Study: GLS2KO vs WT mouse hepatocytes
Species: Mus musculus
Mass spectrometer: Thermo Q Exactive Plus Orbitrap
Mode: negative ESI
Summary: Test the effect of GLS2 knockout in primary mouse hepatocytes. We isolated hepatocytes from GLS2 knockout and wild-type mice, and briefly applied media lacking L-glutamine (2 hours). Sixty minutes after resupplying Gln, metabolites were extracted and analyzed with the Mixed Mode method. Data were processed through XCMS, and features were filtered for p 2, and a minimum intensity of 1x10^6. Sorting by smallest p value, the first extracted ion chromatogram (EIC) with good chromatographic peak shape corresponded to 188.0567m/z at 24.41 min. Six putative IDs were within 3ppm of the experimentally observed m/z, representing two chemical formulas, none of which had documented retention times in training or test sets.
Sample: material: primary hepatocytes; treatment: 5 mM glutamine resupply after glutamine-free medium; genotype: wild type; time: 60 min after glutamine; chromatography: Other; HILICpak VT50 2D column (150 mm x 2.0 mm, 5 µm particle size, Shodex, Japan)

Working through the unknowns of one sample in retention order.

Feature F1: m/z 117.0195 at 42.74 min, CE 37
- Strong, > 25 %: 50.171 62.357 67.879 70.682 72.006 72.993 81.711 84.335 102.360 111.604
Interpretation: The ion is C4H5O4-. This scan alone may not settle the call. Some main peaks are unassigned, so the spectrum may be mixed.

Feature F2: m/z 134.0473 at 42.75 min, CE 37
- Strong, > 25 %: 107.037 [C4H3N4- (HCN lost)] 134.047 [precursor]
- Medium, 5–25 %: 71.732 71.735
- Weak, ≤ 5 %: 51.701 52.795 53.500 117.109
Interpretation: [M-H]- of C5H5N5, probably Adenine, Nc1nc[nH]c2ncnc1-2. This scan alone may not settle the call.
Candidates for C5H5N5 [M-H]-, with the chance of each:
Adenine, Nc1nc[nH]c2ncnc1-2 (82%)
1H-Pyrazolo[3,4-d]pyrimidin-4-amine, Nc1ncnc2[nH]ncc12 (3%)
other (15%)

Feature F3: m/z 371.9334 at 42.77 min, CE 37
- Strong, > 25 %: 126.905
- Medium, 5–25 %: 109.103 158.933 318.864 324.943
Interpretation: Likely inorganic or metal-containing ion.

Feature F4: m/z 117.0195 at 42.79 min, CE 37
- Strong, > 25 %: 73.030 [C3H5O2- (CO2 lost)]
- Medium, 5–25 %: 60.375 72.418 72.422 79.005 [CH3O4- (C3H2 lost)] 85.671 117.020 [precursor]
Interpretation: The ion is C4H5O4-. This scan alone may not settle the call.
Candidates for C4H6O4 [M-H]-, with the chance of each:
(1-hydroxy-2-oxoethyl) acetate, CC(=O)OC(O)C=O (24%)
1-hydroxyethyl 2-oxoacetate, CC(O)OC(=O)C=O (5%)
threosone, O=CC(=O)C(O)CO (4%)
2-acetyloxyacetic acid, CC(=O)OCC(=O)O (3%)
other (64%)

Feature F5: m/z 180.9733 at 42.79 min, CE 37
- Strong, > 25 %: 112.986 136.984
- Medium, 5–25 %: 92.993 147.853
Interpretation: Likely inorganic or metal-containing ion. This scan alone may not settle the call.

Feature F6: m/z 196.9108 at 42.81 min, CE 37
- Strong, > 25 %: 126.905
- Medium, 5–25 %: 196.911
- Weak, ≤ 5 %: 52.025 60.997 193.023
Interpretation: Likely inorganic or metal-containing ion.

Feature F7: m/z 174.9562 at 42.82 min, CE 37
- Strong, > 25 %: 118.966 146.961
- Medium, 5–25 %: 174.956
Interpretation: Reads as calcium adduct ion (CaC3H3O6-).

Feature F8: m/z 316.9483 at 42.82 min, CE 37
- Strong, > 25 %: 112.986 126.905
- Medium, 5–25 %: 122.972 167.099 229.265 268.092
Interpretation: Likely inorganic or metal-containing ion. The spectrum may be mixed.

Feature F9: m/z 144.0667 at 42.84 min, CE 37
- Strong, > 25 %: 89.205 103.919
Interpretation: The ion is C6H10NO3-. This scan alone may not settle the call. Some main peaks are unassigned, so the spectrum may be mixed.

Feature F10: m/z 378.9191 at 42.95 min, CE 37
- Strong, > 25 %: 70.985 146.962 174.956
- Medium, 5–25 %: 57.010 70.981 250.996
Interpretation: Likely inorganic or metal-containing ion.

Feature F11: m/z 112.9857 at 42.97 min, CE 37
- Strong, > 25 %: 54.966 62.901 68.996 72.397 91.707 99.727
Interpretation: [M-H]- of C2HF3O2; best candidate, uncertain: Trifluoroacetic acid, O=C(O)C(F)(F)F. Some main peaks are unassigned, so the spectrum may be mixed.

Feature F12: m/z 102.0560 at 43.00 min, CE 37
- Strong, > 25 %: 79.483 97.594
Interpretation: Best ion formula, uncertain: C4H8NO2-. May be an in-source fragment. Some main peaks are unassigned, so the spectrum may be mixed.

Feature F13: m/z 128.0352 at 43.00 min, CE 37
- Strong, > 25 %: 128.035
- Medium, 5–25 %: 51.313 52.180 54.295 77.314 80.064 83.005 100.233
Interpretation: Best ion formula, uncertain: C5H6NO3-. This scan alone may not settle the call.

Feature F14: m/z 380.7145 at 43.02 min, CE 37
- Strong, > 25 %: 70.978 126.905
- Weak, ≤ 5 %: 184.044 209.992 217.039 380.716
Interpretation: Likely inorganic or metal-containing ion.

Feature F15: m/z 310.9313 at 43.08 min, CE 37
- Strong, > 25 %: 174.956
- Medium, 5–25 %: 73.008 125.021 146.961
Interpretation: Likely inorganic or metal-containing ion.

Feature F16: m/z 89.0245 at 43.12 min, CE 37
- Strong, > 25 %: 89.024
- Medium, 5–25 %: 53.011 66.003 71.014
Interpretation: Ion C3H5O3-, likely [M-H]- of C3H6O3; structure open.

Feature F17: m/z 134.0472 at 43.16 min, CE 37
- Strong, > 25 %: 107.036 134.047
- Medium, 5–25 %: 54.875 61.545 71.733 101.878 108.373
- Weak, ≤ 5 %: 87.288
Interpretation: The ion is C5H4N5-. This scan alone may not settle the call.

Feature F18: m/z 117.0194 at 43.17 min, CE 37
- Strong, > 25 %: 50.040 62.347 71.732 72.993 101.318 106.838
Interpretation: The ion is C4H5O4-. This scan alone may not settle the call. Some main peaks are unassigned, so the spectrum may be mixed.

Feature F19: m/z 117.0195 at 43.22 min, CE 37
- Strong, > 25 %: 73.030 [C3H5O2- (CO2 lost)]
- Medium, 5–25 %: 70.003 72.419 82.976 101.410
Interpretation: Ion C4H5O4-, likely [M-H]- of C4H6O4; structure open.
Candidates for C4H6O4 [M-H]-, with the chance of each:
Succinic acid, O=C(O)CCC(=O)O (41%)
2-(2-hydroxyoxiran-2-yl)acetic acid, O=C(O)CC1(O)CO1 (7%)
Methylmalonic acid, CC(C(=O)O)C(=O)O (6%)
other (46%)

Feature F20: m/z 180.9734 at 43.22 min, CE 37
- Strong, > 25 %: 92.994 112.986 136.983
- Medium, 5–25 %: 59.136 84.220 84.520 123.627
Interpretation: Likely inorganic or metal-containing ion.

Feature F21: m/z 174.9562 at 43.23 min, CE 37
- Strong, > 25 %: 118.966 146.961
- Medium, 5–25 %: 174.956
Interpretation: Likely inorganic or metal-containing ion.

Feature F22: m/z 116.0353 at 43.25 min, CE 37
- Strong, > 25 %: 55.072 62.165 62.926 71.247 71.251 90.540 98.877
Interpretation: The ion is C4H6NO3-. Some main peaks are unassigned, so the spectrum may be mixed.

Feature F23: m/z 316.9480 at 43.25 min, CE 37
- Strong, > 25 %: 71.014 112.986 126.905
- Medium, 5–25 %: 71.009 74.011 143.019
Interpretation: Likely inorganic or metal-containing ion. The spectrum may be mixed.

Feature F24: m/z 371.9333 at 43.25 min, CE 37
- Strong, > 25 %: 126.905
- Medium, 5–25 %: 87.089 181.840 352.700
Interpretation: Likely inorganic or metal-containing ion.

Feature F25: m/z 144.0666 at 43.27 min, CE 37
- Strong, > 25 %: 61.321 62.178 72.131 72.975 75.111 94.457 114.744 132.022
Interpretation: The ion is C6H10NO3-. This scan alone may not settle the call. Some main peaks are unassigned, so the spectrum may be mixed.

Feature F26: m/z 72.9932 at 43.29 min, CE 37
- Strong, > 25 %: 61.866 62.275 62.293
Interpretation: The ion is C2HO3-. This scan alone may not settle the call. Some main peaks are unassigned, so the spectrum may be mixed.

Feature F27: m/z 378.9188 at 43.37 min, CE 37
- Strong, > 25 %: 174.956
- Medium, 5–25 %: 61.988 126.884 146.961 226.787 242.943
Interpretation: Likely inorganic or metal-containing ion.

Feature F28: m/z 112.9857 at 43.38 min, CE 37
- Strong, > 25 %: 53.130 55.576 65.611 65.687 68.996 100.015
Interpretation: The ion is C2F3O2-. This scan alone may not settle the call. Some main peaks are unassigned, so the spectrum may be mixed.

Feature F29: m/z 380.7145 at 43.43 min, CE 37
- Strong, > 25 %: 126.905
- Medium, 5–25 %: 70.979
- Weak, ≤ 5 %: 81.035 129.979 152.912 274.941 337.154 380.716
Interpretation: Likely inorganic or metal-containing ion.

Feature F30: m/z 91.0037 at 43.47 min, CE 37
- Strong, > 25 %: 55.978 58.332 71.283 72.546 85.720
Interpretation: The ion is C2H3O4-. This ion alone may not settle the call. Some main peaks are unassigned, so the spectrum may be mixed.
